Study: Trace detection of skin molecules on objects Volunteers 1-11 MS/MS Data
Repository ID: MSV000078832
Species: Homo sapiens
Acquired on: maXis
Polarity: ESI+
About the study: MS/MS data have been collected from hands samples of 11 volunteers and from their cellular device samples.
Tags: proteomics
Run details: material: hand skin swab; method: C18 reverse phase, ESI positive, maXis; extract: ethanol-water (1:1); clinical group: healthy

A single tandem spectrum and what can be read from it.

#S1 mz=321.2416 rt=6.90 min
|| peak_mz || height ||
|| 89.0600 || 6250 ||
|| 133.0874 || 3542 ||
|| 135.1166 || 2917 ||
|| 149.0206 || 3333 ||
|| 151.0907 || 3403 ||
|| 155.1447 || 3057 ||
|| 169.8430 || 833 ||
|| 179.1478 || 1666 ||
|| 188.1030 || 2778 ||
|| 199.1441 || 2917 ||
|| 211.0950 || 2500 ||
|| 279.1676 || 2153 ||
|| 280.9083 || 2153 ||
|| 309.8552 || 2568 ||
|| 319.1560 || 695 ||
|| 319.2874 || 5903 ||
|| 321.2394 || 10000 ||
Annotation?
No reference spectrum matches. No confident formula. Small ions: 135.1166 C10H15+, 89.0600 C4H9O2+.
